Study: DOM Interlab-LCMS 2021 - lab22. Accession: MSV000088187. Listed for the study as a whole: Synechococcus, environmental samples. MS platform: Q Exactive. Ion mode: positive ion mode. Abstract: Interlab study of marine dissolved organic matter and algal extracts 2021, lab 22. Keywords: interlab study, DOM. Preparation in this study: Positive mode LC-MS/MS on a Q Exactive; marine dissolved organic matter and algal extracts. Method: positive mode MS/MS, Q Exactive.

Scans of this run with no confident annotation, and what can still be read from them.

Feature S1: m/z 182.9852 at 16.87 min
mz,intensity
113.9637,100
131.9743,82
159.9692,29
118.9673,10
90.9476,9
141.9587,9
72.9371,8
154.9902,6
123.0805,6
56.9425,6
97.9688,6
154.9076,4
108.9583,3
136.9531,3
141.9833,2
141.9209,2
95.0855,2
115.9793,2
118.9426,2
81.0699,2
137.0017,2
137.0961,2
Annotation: Likely inorganic or metal-containing ion.

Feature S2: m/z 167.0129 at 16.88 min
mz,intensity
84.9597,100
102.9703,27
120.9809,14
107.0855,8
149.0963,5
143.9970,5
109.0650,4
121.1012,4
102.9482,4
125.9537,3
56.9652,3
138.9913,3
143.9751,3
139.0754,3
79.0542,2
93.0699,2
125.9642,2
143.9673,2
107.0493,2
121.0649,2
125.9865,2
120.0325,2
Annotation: Likely inorganic or metal-containing ion.

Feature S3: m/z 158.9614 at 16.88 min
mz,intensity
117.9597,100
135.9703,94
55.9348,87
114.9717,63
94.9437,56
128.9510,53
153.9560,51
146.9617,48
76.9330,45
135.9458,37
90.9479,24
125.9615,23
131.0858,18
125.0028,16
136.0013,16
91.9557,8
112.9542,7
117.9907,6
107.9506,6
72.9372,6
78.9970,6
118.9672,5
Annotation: Likely inorganic or metal-containing ion.

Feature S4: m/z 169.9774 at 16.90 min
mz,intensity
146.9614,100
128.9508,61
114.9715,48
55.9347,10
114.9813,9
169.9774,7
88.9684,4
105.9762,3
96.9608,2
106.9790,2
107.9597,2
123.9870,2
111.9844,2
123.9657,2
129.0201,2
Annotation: Likely inorganic or metal-containing ion.

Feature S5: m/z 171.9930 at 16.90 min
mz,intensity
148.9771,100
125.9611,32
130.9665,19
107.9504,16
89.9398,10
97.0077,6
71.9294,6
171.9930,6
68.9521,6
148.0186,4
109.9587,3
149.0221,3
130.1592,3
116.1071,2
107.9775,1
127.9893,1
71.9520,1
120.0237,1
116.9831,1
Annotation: Likely inorganic or metal-containing ion.

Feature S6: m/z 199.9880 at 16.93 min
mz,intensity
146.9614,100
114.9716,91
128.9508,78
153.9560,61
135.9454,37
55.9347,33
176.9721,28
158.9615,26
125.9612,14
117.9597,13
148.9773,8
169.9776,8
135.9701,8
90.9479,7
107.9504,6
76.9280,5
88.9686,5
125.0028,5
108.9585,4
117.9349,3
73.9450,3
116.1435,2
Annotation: Likely inorganic or metal-containing ion.

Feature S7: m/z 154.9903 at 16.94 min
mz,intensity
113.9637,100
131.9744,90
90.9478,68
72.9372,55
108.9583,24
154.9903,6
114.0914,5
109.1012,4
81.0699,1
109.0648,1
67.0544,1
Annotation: Likely inorganic or metal-containing ion.

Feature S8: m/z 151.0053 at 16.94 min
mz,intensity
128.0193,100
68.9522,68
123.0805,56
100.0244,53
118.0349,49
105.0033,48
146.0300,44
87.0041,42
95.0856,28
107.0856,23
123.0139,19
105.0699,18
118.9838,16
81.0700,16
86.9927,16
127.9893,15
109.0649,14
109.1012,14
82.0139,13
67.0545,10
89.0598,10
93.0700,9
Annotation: No confident match or formula.

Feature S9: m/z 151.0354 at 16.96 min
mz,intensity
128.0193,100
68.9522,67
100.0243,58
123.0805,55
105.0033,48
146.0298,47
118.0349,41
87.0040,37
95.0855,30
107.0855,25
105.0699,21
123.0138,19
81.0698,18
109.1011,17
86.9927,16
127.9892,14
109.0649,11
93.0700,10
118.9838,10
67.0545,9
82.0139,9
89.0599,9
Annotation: Low-mass fragments fit 67.0545 C5H7+.

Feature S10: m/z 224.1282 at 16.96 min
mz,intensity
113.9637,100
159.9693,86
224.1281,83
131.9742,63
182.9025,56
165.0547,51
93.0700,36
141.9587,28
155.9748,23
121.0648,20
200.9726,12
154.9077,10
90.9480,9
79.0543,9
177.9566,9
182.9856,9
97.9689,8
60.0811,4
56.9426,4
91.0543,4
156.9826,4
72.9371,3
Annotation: Precursor loses C3H9N to 165.0547. Tentative composition C12H18NO3+. This spectrum alone may not be enough to confirm it. Some main peaks are unassigned, so the spectrum may be mixed.

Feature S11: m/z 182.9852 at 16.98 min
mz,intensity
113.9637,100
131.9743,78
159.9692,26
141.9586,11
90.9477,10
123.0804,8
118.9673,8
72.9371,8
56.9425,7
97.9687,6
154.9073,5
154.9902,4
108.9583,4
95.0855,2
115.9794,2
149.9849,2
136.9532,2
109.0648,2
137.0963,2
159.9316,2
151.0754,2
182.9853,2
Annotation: Likely inorganic or metal-containing ion.

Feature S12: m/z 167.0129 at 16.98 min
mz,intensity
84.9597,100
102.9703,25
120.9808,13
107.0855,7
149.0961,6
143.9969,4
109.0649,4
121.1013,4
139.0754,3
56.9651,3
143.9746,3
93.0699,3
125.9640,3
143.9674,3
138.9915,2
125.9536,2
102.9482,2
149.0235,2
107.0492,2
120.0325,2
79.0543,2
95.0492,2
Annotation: Likely inorganic or metal-containing ion.

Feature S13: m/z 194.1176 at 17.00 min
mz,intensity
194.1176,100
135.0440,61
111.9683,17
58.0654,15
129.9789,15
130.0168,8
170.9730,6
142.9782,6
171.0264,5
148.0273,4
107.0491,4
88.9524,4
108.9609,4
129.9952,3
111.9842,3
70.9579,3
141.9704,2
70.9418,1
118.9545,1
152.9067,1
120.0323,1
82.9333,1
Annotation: Precursor loses C3H9N to 135.0440. C11H16NO2+; most likely C11H15NO2 as [M+H]+. No structure assigned. A better scan would help confirm this.

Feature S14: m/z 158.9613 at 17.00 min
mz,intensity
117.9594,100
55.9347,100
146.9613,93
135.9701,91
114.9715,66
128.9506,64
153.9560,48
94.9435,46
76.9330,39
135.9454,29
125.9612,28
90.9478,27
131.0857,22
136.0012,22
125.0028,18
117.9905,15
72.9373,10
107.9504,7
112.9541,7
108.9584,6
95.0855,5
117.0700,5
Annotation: Likely inorganic or metal-containing ion. A better scan would help confirm this.

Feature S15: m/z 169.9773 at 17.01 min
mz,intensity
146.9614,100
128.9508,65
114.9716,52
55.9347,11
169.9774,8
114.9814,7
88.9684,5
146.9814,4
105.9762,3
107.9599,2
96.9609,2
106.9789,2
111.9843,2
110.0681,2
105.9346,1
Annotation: Likely inorganic or metal-containing ion.
